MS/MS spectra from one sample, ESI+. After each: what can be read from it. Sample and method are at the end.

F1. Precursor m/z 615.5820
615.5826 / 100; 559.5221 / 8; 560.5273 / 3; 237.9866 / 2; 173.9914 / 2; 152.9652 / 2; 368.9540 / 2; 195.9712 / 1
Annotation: Likely inorganic or metal-containing ion. RT 12.0 min.

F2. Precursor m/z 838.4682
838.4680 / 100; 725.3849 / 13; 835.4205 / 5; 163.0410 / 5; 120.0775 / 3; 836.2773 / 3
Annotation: C41H65N7NaO10+; most likely C41H65N7O10 as [M+Na]+. No structure assigned. This scan alone may not settle the call. RT 5.5 min.
Peak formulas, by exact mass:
120.0775 C3H10N3O2+
725.3849 C35H54N6NaO9+
838.4680 C41H65N7NaO10+ precursor

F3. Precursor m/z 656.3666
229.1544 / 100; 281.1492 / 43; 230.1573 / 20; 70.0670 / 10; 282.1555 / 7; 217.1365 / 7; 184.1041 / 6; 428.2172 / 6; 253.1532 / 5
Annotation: Best ion formula, uncertain: C34H50N5O8+. RT 5.8 min.
Peak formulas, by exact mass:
229.1544 C11H21N2O3+
281.1492 C14H21N2O4+

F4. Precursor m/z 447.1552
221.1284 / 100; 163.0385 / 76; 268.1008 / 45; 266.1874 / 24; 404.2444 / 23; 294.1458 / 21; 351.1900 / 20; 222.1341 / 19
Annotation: Composition C25H23N2O6+; not identified further. This scan alone may not settle the call. RT 5.3 min.

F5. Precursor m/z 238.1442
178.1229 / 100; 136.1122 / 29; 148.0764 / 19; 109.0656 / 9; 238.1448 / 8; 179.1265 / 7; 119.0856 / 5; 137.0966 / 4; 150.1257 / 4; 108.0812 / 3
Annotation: C13H20NO3+; most likely C13H19NO3 as [M+H]+. No structure assigned. RT 5.4 min.
Peak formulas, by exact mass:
109.0656 C7H9O+
119.0856 C9H11+
136.1122 C9H14N+
137.0966 C9H13O+
148.0764 C9H10NO+
178.1229 C11H16NO+
238.1448 C13H20NO3+ precursor

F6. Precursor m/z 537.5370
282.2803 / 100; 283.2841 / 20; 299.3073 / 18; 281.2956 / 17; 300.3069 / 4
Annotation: Tentatively N-[2-(hexadecanoylamino)ethyl]hexadecanamide, CCCCCCCCCCCCCCCC(=O)NCCNC(=O)CCCCCCCCCCCCCCC or a related isomer (C34H68N2O2, [M+H]+). Class: Fatty Acyls. RT 12.0 min.
Peak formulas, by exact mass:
281.2956 C18H37N2+
282.2803 C18H36NO+
Candidates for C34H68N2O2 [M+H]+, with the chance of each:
N-[2-(hexadecanoylamino)ethyl]hexadecanamide, CCCCCCCCCCCCCCCC(=O)NCCNC(=O)CCCCCCCCCCCCCCC, p=0.68
something else, p=0.32

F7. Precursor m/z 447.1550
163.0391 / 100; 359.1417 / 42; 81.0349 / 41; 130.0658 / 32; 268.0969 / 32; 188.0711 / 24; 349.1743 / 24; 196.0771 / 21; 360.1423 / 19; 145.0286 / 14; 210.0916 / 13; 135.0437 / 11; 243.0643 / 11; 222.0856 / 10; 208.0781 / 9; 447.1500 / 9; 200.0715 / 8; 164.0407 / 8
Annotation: C25H23N2O6+; most likely C25H22N2O6 as [M+H]+. No structure assigned. Class: Carboxylic acids and derivatives. RT 5.1 min.
Peak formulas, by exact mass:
130.0658 C9H8N+
135.0437 C8H7O2+
145.0286 C9H5O2+
188.0711 C11H10NO2+
200.0715 C12H10NO2+
210.0916 C14H12NO+
268.0969 C16H14NO3+
Candidates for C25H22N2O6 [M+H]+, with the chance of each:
O=C(O)C(Cc1c[nH]c2ccccc12)N(Cc1ccco1)C(=O)C=Cc1ccc(O)c(O)c1 (in silico), p=0.19
something else, p=0.81

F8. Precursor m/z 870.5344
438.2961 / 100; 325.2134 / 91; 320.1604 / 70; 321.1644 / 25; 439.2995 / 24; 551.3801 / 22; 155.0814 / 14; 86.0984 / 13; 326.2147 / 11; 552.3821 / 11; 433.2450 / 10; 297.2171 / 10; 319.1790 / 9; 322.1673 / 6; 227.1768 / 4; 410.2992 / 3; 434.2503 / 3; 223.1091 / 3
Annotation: Best ion formula, uncertain: C45H72N7O10+. RT 6.7 min.
Peak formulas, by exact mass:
155.0814 C7H11N2O2+
297.2171 C16H29N2O3+
320.1604 C16H22N3O4+
438.2961 C23H40N3O5+

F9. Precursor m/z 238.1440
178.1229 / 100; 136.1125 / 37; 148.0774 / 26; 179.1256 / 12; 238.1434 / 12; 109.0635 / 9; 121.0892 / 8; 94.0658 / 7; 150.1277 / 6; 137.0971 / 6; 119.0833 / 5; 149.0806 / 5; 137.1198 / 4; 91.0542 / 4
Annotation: C13H20NO3+; most likely C13H19NO3 as [M+H]+. No structure assigned. RT 5.4 min.
Peak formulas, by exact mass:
94.0658 C6H8N+
136.1125 C9H14N+
137.0971 C9H13O+
150.1277 C10H16N+
178.1229 C11H16NO+
238.1434 C13H20NO3+ precursor

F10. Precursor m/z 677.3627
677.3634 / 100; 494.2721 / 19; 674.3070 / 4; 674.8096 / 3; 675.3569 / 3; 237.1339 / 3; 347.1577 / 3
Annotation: C34H50N6NaO7+; most likely C34H50N6O7 as [M+Na]+. No structure assigned. This ion alone may not settle the call. RT 5.5 min.
Peak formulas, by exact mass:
237.1339 C10H21O6+
494.2721 C22H39N4NaO7+•

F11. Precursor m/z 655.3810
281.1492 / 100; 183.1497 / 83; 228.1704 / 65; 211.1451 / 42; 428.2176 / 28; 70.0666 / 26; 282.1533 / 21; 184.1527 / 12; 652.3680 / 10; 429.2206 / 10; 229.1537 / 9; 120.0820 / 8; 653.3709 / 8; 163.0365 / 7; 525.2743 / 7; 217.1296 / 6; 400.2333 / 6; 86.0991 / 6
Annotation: C34H51N6O7+; most likely C34H50N6O7 as [M+H]+. No structure assigned. RT 5.5 min.
Peak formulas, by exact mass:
120.0820 C8H10N+
183.1497 C10H19N2O+
211.1451 C11H19N2O2+
217.1296 C8H17N4O3+
228.1704 C11H22N3O2+
400.2333 C20H34NO7+

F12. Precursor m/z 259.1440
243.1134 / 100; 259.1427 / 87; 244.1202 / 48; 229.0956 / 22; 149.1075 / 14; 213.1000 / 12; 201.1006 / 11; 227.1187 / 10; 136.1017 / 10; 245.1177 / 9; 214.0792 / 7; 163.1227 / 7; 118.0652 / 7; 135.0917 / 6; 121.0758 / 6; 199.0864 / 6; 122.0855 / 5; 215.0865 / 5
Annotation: Low-mass fragments fit 149.1075 C9H13N2+, 135.0917 C8H11N2+, 121.0758 C7H9N2+, 118.0652 C8H8N+. RT 5.0 min.

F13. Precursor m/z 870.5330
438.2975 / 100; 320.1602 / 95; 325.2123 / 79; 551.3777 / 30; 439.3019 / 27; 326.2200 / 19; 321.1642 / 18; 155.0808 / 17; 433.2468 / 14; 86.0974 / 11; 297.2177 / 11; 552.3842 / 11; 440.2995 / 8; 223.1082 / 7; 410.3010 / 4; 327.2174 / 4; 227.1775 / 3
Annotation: Best ion formula, uncertain: C45H72N7O10+. RT 6.7 min.
Peak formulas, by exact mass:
86.0974 C5H12N+
155.0808 C5H9N5O+•
223.1082 C11H15N2O3+
297.2177 C16H29N2O3+
320.1602 C16H22N3O4+
325.2123 C17H29N2O4+
326.2200 C15H28N5O3+
551.3777 C24H51N6O8+
552.3842 C38H50NO2+

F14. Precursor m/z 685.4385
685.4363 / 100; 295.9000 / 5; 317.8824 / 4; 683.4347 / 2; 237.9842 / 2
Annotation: Best ion formula, uncertain: C42H63NaO4P+. This ion alone may not settle the call. RT 11.7 min.

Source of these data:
Organism or sample type: Coffea arabica
MS platform: maXis
Coffee form: ground
Method: C18 reverse phase UHPLC, maXis Impact HD, ESI positive
Extract: ethanol-water (9:1)
Material: brewed liquid coffee
Latitude and longitude as deposited: 32.87 N, 117.23 W
Title: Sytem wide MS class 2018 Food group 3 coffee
Keywords: coffee, food, GFOP
